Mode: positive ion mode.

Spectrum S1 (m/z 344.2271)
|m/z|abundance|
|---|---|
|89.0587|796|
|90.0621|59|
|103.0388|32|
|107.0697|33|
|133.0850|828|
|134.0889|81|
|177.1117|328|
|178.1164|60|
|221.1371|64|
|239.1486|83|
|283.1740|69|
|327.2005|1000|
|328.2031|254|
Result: Tentatively heptaethylene glycol, OCCOCCOCCOCCOCCOCCOCCO (C14H30O8, [M+NH4]+). Class: Organooxygen compounds. (p = 0.55). Observed at 2.4 min.
Assigned peaks: 327.2005 C14H31O8+ loss of NH3; 283.1740 C12H27O7+ loss of C2H7NO; 239.1486 C10H23O6+ loss of C4H11NO2; 177.1117 C8H17O4+ loss of C6H17NO4; 133.0850 C6H13O3+; 89.0587 C4H9O2+
Possible structures for C14H30O8 [M+NH4]+ (probability): heptaethylene glycol, OCCOCCOCCOCCOCCOCCOCCO, p=0.55; something else, p=0.45

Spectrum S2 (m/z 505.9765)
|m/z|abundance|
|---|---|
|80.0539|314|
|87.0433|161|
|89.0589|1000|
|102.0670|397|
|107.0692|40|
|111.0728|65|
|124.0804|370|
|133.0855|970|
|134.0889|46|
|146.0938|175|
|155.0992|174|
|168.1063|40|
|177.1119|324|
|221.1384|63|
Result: Small ions: 133.0855 C6H13O3+, 89.0589 C4H9O2+, 87.0433 C4H7O2+. Possible markers: 133.0855 (polyethylene glycol unit), 89.0589 (polyethylene glycol unit). No formula scored well. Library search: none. Observed at 3.0 min.

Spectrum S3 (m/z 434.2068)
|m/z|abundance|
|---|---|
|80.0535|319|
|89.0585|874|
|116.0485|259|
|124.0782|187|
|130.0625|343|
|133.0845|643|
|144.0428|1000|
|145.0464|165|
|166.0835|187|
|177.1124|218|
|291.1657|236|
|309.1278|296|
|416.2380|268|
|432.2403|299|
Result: Best ion formula, uncertain: C25H28N3O4+. (p = 0.60). Observed at 3.1 min.
Assigned peaks: 144.0428 C9H6NO+; 116.0485 C8H6N+

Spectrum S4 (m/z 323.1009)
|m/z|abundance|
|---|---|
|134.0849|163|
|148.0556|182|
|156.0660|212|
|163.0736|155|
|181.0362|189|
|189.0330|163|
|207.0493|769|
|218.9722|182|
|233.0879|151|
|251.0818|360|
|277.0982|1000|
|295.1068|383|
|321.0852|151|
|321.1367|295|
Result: No formula scored well. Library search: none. Observed at 2.0 min.

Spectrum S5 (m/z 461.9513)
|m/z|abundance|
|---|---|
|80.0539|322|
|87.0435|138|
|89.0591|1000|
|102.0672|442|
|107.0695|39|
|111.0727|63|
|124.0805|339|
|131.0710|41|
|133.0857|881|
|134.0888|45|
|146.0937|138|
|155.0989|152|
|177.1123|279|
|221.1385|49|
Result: Small ions: 133.0857 C6H13O3+, 89.0591 C4H9O2+, 87.0435 C4H7O2+. Possible markers: 133.0857 (polyethylene glycol unit), 89.0591 (polyethylene glycol unit). No formula scored well. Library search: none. Observed at 2.9 min.

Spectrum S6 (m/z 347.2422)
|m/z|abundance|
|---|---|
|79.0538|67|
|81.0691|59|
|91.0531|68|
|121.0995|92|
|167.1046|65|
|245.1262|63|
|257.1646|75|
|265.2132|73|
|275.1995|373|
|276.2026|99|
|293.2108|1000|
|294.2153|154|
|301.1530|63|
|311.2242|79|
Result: Ion C18H35O6+, likely [M+H]+ of C18H34O6; structure open. (p = 0.89). Observed at 3.1 min.
Assigned peaks: 293.2108 C18H29O3+ loss of 3 H2O; 275.1995 C18H27O2+ loss of H8O4; 91.0531 C7H7+; 81.0691 C6H9+; 79.0538 C6H7+
Possible structures for C18H34O6 [M+H]+ (probability): Phloionic acid, O=C(O)CCCCCCCC(O)C(O)CCCCCCCC(=O)O, p=0.39; CCCCCC(O)C(O)C1OC1C(O)CCCCCCCC(=O)O, p=0.05; something else, p=0.56

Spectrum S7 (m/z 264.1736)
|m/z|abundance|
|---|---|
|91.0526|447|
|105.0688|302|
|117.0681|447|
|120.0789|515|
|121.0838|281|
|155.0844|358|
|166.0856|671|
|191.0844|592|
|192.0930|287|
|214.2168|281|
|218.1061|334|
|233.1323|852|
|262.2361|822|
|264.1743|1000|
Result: Composition C19H22N+; not identified further. This scan alone may not settle the call. Some main peaks are unassigned, so the spectrum may be mixed. Observed at 3.3 min.

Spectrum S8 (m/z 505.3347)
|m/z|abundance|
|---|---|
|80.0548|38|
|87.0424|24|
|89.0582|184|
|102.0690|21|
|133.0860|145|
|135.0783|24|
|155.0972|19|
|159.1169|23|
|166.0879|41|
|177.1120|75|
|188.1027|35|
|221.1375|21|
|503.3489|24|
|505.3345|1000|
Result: Composition C29H46NO6+; not identified further. What was isolated is the M+1 isotope of that ion. Observed at 3.3 min.

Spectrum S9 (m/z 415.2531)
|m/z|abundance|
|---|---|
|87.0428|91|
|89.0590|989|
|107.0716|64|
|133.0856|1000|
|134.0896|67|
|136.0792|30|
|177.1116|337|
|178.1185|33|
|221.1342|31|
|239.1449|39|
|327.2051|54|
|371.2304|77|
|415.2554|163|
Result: [M+H]+ of C18H38O10, probably Nonaethylene glycol, OCCOCCOCCOCCOCCOCCOCCOCCOCCO. Class: Organooxygen compounds. This scan alone may not settle the call. (p = 0.90). Observed at 2.2 min.
Assigned peaks: 415.2554 C18H39O10+ precursor; 177.1116 C8H17O4+ (piece *CCOCCOCCOCCO); 133.0856 C6H13O3+ (piece *CCOCCOCCO); 89.0590 C4H9O2+ (piece *CCOCCO); 87.0428 C4H7O2+
Possible structures for C18H38O10 [M+H]+ (probability): Nonaethylene glycol, OCCOCCOCCOCCOCCOCCOCCOCCOCCO, p=0.90; something else, p=0.10

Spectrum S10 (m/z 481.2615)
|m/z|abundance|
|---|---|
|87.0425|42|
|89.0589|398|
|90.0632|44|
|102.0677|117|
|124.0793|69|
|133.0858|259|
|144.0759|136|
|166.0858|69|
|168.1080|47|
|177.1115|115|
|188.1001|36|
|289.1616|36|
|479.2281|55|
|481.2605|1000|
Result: Small ions: 166.0858 C9H12NO2+, 144.0759 C5H10N3O2+, 133.0858 C6H13O3+, 89.0589 C4H9O2+. Possible markers: 133.0858 (polyethylene glycol unit), 89.0589 (polyethylene glycol unit). No formula scored well. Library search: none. Observed at 3.2 min.

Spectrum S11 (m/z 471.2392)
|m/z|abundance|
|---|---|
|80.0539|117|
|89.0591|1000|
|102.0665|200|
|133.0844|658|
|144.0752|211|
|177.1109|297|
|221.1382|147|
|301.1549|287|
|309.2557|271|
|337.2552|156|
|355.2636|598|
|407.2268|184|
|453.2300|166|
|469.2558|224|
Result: Best ion formula, uncertain: C24H39O7S+. This scan alone may not settle the call. (p = 0.77). Observed at 3.1 min.
Assigned peaks: 453.2300 C24H37O6S+ loss of H2O; 337.2552 C21H37OS+ loss of C3H2O6; 309.2557 C23H33+ loss of CH6O7S

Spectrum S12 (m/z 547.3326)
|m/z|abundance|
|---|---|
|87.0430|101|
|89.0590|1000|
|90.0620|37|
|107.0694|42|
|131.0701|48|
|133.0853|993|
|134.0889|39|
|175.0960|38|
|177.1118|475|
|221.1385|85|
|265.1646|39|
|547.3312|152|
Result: [M+H]+ of C24H50O13, probably dodecaethylene glycol, OCCOCCOCCOCCOCCOCCOCCOCCOCCOCCOCCOCCO. Class: Organooxygen compounds. (p = 0.71). Observed at 2.5 min.
Assigned peaks: 547.3312 C24H51O13+ precursor; 177.1118 C8H17O4+ (piece *CCOCCOCCOCCO); 133.0853 C6H13O3+ (piece *CCOCCOCCO); 131.0701 C6H11O3+; 107.0694 C4H11O3+ (piece *OCCOCCO); 89.0590 C4H9O2+ (piece *CCOCCO); 87.0430 C4H7O2+
Possible structures for C24H50O13 [M+H]+ (probability): dodecaethylene glycol, OCCOCCOCCOCCOCCOCCOCCOCCOCCOCCOCCOCCO, p=0.71; something else, p=0.29

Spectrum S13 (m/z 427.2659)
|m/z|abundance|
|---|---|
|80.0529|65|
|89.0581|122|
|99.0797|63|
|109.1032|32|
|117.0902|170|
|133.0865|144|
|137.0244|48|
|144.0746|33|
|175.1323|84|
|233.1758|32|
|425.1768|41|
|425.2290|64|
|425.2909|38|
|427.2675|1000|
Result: Small ions: 117.0902 C6H13O2+, 99.0797 C6H11O+. No formula scored well. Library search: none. Observed at 3.1 min.

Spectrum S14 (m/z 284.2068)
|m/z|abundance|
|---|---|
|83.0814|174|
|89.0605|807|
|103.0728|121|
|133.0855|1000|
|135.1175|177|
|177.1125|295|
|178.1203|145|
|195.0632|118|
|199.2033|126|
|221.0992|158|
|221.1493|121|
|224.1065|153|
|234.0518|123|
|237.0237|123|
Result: Best ion formula, uncertain: C12H30NO6+. This scan alone may not settle the call. Observed at 2.0 min.

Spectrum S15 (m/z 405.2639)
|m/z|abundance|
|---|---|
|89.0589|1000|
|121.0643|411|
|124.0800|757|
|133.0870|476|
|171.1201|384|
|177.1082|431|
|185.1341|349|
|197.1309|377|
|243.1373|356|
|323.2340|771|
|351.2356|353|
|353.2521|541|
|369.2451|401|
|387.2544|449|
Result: Small ions: 121.0643 C8H9O+, 89.0589 C4H9O2+. Possible markers: 89.0589 (polyethylene glycol unit). No formula scored well. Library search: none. Observed at 3.1 min.

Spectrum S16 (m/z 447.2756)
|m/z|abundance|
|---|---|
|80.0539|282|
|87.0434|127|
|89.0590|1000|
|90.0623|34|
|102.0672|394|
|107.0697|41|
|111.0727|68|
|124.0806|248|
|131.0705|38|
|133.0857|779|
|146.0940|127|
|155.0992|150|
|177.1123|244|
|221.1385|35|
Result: Small ions: 133.0857 C6H13O3+, 89.0590 C4H9O2+, 87.0434 C4H7O2+. Possible markers: 133.0857 (polyethylene glycol unit), 89.0590 (polyethylene glycol unit). No formula scored well. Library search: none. Observed at 2.9 min.

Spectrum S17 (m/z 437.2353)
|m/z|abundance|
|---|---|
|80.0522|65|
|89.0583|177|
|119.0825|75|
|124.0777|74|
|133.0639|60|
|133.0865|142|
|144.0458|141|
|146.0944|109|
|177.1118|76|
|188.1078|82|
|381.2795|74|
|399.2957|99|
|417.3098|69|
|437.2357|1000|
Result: No formula scored well. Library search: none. Observed at 3.1 min.

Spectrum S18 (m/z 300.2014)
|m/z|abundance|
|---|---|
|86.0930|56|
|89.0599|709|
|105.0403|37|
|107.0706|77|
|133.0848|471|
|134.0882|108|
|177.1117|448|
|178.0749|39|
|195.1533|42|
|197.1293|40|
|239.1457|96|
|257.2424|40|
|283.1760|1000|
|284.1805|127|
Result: Best ion formula, uncertain: C12H30NO7+. This scan alone may not settle the call. Observed at 2.3 min.

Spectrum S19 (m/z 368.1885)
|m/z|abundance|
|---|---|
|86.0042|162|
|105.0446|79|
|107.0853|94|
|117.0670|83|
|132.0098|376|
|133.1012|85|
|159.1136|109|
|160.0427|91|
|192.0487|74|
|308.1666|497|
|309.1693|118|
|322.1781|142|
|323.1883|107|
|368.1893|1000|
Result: Best ion formula, uncertain: C19H30NO4S+. This scan alone may not settle the call. Observed at 3.4 min.

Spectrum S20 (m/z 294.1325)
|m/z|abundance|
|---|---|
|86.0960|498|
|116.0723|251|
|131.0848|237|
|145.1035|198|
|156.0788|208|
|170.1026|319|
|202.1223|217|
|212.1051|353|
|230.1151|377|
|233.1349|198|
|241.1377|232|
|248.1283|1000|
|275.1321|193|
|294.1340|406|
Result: Best ion formula, uncertain: C15H20NO5+. This scan alone may not settle the call. Observed at 2.1 min.

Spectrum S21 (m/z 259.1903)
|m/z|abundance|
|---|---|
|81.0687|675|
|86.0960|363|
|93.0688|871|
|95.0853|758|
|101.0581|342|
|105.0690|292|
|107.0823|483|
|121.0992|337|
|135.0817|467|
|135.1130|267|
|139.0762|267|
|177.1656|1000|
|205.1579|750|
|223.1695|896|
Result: Mass differences fit 2 H2O to 223.1695, 3 H2O to 205.1579. Small ions: 95.0853 C7H11+, 86.0960 C5H12N+. Possible markers: 86.0960 (leucine or isoleucine immonium). No formula scored well. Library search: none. Observed at 3.3 min.

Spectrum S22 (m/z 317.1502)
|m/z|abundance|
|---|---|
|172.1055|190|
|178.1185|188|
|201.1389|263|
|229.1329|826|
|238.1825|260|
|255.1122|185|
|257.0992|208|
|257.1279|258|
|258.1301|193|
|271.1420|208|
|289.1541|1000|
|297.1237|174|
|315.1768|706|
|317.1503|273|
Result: Composition C17H21N2O4+; not identified further. This scan alone may not settle the call. Observed at 3.1 min.

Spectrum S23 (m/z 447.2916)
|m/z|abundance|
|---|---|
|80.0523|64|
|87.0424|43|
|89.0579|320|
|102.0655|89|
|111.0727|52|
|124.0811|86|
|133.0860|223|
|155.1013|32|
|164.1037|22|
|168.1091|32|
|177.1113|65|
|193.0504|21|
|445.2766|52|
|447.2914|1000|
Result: Small ions: 102.0655 C3H8N3O+. No formula scored well. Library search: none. Observed at 3.2 min.

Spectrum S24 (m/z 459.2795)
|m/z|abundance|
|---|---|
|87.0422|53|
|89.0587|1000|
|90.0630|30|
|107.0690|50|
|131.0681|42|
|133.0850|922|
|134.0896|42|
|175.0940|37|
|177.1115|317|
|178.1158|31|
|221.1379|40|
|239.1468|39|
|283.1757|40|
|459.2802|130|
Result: [M+H]+ of C20H42O11, probably decaethylene glycol, OCCOCCOCCOCCOCCOCCOCCOCCOCCOCCO. Class: Organooxygen compounds. (p = 0.90). Observed at 2.3 min.
Assigned peaks: 459.2802 C20H43O11+ precursor; 221.1379 C10H21O5+ (piece *CCOCCOCCOCCOCCO); 177.1115 C8H17O4+ (piece *CCOCCOCCOCCO); 133.0850 C6H13O3+ (piece *CCOCCOCCO); 107.0690 C4H11O3+ (piece *OCCOCCO); 89.0587 C4H9O2+ (piece *CCOCCO)
Possible structures for C20H42O11 [M+H]+ (probability): decaethylene glycol, OCCOCCOCCOCCOCCOCCOCCOCCOCCOCCO, p=0.90; something else, p=0.10

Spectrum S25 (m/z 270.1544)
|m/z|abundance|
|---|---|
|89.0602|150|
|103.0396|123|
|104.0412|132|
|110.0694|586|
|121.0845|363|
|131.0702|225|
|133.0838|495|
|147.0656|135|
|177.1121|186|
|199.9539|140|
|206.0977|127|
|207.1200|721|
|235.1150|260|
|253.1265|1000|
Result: Best ion formula, uncertain: C10H24NO7+. This scan alone may not settle the call. Observed at 1.9 min.

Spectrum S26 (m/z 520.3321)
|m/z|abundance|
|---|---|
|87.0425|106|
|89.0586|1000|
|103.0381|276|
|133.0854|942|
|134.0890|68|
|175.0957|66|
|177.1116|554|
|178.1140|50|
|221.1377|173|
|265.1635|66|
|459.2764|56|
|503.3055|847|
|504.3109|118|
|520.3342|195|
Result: [M+NH4]+ of C22H46O12, probably undecaethylene glycol, OCCOCCOCCOCCOCCOCCOCCOCCOCCOCCOCCO. Class: Organooxygen compounds. (p = 0.84). Observed at 2.6 min.
Assigned peaks: 520.3342 C22H50NO12+ precursor; 503.3055 C22H47O12+ loss of NH3; 459.2764 C20H43O11+ (piece *OCCOCCOCCOCCOCCOCCOCCOCCOCCOCCO); 265.1635 C12H25O6+ (piece *CCOCCOCCOCCOCCOCCO); 221.1377 C10H21O5+ (piece *CCOCCOCCOCCOCCO); 177.1116 C8H17O4+ (piece *CCOCCOCCOCCO); 175.0957 C8H15O4+; 133.0854 C6H13O3+ (piece *CCOCCOCCO); 103.0381 C4H7O3+; 89.0586 C4H9O2+ (piece *CCOCCO)
Possible structures for C22H46O12 [M+NH4]+ (probability): undecaethylene glycol, OCCOCCOCCOCCOCCOCCOCCOCCOCCOCCOCCO, p=0.84; something else, p=0.16

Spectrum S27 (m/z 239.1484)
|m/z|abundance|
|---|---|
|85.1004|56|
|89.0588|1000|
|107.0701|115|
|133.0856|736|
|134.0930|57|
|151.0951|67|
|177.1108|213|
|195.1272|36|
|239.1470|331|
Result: [M+H]+ of C10H22O6; probably pentaethylene glycol, OCCOCCOCCOCCOCCO or a near isomer. Class: Organooxygen compounds. (p = 0.80). Observed at 1.9 min.
Assigned peaks: 239.1470 C10H23O6+ precursor; 177.1108 C8H17O4+ loss of C2H6O2; 151.0951 C6H15O4+ loss of C4H8O2; 133.0856 C6H13O3+ loss of C4H10O3; 107.0701 C4H11O3+ loss of C6H12O3; 89.0588 C4H9O2+ loss of C6H14O4; 85.1004 C6H13+ loss of C4H10O6
Possible structures for C10H22O6 [M+H]+ (probability): pentaethylene glycol, OCCOCCOCCOCCOCCO, p=0.44; something else, p=0.56

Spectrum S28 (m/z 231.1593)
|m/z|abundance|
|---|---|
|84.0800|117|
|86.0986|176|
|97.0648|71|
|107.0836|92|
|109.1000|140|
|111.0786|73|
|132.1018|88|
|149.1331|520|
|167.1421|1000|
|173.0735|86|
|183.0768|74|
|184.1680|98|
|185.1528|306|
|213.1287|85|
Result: Mass differences fit CH2O2 to 185.1528, CH2O2 + H2O to 167.1421. Small ions: 167.1421 C11H19O+, 97.0648 C6H9O+, 84.0800 C5H10N+. No formula scored well. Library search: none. Observed at 3.2 min.

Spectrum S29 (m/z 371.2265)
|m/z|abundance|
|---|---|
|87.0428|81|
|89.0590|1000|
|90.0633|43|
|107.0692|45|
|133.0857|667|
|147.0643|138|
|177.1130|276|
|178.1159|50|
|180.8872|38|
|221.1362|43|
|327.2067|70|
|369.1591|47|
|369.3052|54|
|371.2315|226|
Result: Best ion formula, uncertain: C16H35O9+. This scan alone may not settle the call. (p = 0.81). Observed at 2.1 min.
Assigned peaks: 147.0643 C6H11O4+; 133.0857 C6H13O3+; 107.0692 C4H11O3+; 89.0590 C4H9O2+; 87.0428 C4H7O2+

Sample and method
Organism: Homo sapiens
Mass spectrometer: maXis
Material: feces (swab extract)
Extract: 90% ethanol
Study: AMG 500 09202016
Repository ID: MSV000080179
